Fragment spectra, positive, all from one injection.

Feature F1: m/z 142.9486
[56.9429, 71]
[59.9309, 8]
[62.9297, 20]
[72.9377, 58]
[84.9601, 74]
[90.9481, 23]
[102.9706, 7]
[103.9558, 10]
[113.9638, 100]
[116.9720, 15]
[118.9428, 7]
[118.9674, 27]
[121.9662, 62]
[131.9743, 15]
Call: Reads as inorganic or metal-containing ion. It comes off at 1.3 min.

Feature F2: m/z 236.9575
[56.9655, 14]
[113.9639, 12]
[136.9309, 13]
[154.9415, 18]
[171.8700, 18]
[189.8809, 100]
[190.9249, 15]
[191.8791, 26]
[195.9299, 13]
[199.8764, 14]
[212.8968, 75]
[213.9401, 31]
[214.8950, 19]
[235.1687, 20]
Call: Reads as inorganic or metal-containing ion. It comes off at 1.1 min.

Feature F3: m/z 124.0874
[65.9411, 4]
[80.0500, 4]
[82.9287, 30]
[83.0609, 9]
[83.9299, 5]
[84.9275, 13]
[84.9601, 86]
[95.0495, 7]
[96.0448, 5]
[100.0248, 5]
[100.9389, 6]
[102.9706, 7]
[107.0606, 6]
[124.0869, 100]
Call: Ion formula probably C6H10N3+. The call may need more than this one scan. It comes off at 1.3 min.

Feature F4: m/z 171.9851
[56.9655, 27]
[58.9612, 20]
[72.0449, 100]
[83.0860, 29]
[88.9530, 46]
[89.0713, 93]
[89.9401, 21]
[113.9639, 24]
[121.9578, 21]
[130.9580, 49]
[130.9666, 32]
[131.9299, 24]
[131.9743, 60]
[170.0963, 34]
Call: Reads as inorganic or metal-containing ion. It comes off at 1.1 min.

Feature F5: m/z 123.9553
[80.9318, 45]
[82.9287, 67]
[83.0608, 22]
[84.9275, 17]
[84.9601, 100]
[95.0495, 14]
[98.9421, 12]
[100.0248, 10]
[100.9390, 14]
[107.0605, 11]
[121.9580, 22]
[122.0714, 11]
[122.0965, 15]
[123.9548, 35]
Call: No confident match or formula. It comes off at 1.3 min.

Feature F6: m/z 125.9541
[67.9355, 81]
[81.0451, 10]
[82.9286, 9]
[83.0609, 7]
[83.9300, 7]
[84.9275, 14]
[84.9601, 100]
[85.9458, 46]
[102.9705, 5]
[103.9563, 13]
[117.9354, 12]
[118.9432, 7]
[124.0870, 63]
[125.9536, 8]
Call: Reads as inorganic or metal-containing ion. It comes off at 1.2 min.

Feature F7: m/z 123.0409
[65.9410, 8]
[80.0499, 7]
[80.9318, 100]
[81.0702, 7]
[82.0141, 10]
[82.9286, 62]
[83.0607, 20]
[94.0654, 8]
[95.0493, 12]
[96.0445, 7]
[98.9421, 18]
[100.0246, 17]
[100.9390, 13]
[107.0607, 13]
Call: No annotation. It comes off at 1.2 min.

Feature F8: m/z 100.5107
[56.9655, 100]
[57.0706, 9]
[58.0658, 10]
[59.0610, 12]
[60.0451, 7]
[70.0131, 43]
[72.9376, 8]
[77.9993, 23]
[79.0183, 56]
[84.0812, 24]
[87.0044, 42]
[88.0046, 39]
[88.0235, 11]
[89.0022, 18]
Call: Unassigned. It comes off at 1.2 min.

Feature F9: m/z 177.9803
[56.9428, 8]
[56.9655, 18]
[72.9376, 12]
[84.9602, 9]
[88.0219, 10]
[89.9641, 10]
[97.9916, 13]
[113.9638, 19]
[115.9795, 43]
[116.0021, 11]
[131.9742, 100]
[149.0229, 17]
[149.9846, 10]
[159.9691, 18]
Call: Reads as inorganic or metal-containing ion. It comes off at 1.4 min.

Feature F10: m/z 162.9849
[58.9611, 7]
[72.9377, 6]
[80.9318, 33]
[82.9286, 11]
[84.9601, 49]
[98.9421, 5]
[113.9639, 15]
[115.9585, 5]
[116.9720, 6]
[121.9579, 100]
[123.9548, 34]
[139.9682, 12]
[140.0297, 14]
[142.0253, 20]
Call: Reads as inorganic or metal-containing ion. It comes off at 1.3 min.

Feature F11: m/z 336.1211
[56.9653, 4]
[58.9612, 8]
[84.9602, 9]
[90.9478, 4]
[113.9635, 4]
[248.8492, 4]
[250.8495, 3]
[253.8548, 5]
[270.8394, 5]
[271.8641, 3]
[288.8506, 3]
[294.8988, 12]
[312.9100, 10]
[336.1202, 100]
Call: The ion is C18H19NNaO4+. This ion alone may not settle the call. It comes off at 1.1 min.

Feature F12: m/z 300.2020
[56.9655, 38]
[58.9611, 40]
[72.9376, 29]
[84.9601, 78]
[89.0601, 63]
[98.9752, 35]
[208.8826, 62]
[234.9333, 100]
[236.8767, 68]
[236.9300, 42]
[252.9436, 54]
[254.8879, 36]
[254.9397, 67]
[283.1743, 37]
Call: Ion formula probably C12H30NO7+. The call may need more than this one scan. Much of the strong signal is not assigned to this ion. It comes off at 1.0 min.

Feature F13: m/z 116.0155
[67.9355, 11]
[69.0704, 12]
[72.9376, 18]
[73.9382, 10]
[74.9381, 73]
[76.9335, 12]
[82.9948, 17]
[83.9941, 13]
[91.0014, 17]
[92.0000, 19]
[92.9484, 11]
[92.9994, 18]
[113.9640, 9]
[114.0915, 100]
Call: No annotation. It comes off at 1.1 min.

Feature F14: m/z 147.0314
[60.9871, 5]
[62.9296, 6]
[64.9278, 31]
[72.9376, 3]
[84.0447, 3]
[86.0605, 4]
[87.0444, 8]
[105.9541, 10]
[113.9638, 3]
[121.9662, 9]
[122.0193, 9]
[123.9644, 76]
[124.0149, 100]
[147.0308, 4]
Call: Reads as inorganic or metal-containing ion. It comes off at 1.3 min.

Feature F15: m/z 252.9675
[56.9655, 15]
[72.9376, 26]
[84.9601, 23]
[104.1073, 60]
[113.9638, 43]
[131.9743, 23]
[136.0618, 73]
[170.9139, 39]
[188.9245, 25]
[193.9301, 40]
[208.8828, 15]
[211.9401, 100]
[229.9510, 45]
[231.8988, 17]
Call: Reads as inorganic or metal-containing ion. It comes off at 1.1 min.

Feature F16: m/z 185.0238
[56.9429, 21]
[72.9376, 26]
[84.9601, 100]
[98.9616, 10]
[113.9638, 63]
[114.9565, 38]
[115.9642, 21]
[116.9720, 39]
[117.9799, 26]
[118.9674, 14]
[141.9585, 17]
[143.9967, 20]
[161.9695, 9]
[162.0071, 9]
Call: Reads as inorganic or metal-containing ion. It comes off at 1.0 min.

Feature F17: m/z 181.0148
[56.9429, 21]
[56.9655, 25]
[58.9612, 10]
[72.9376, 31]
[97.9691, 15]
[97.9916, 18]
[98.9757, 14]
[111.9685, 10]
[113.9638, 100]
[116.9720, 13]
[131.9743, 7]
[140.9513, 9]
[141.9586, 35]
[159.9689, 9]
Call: Reads as inorganic or metal-containing ion. It comes off at 1.0 min.

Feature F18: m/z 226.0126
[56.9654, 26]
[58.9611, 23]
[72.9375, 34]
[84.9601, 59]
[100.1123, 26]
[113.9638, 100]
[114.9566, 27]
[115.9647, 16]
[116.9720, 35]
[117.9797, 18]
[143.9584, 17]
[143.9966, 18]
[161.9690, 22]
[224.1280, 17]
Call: Reads as inorganic or metal-containing ion. It comes off at 1.0 min.

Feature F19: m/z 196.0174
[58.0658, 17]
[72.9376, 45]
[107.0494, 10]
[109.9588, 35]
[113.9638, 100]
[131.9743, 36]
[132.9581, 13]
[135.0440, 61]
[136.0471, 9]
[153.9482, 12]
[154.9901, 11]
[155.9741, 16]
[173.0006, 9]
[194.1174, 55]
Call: Reads as iron adduct ion (FeC6H10N3O+). It comes off at 1.1 min.

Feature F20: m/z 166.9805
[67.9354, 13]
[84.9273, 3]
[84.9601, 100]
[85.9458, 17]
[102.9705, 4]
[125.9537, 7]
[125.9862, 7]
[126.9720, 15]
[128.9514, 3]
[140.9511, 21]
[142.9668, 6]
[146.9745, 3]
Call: Reads as inorganic or metal-containing ion. It comes off at 1.0 min.

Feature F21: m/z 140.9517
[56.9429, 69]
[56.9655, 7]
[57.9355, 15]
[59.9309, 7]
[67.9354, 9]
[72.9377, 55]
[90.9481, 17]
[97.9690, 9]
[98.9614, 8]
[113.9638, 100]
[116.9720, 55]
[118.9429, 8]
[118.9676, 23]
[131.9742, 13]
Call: Reads as inorganic or metal-containing ion. It comes off at 1.3 min.

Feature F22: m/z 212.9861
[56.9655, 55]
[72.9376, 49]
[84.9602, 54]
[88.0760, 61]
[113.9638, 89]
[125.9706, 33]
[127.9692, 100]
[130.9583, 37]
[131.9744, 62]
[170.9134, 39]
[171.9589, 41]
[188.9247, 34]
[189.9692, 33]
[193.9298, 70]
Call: Reads as inorganic or metal-containing ion. It comes off at 1.2 min.

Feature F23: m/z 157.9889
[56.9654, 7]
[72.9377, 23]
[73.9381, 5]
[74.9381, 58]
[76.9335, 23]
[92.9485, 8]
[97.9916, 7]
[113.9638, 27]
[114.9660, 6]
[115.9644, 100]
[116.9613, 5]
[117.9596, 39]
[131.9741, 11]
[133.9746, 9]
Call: Reads as inorganic or metal-containing ion. It comes off at 1.3 min.

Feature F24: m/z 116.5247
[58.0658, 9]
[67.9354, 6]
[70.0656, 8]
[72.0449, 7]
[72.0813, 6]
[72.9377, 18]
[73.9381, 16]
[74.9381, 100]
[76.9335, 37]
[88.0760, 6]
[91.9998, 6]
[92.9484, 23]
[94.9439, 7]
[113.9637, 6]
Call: Unassigned. It comes off at 1.3 min.

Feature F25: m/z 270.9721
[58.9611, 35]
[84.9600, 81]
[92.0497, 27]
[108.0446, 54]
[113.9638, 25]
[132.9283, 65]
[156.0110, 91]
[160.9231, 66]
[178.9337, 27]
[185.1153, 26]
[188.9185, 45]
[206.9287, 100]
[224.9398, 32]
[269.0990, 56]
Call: Reads as inorganic or metal-containing ion. It comes off at 1.0 min.

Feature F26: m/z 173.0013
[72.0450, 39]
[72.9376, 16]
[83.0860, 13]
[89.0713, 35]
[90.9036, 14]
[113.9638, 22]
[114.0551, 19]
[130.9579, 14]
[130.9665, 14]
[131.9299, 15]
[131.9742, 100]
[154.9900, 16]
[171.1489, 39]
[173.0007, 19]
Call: Reads as inorganic or metal-containing ion. It comes off at 1.2 min.

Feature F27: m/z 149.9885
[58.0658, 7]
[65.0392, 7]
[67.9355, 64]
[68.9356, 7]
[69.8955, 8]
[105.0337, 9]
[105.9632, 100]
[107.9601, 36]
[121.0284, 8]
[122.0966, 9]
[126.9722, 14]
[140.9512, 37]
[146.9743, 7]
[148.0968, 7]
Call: Unknown. It comes off at 1.2 min.

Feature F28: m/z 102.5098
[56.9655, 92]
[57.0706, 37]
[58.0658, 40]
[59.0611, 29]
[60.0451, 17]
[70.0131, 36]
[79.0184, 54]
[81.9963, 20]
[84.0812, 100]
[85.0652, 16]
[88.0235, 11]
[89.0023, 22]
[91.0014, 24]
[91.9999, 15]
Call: No annotation. It comes off at 1.4 min.

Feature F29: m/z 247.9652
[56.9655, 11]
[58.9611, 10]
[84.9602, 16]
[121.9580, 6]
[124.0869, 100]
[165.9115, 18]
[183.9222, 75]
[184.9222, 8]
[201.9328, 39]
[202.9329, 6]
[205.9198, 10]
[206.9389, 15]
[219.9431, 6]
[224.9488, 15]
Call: Reads as inorganic or metal-containing ion. It comes off at 1.0 min.

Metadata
Instrument: Q Exactive Plus
Run type: standard
Method: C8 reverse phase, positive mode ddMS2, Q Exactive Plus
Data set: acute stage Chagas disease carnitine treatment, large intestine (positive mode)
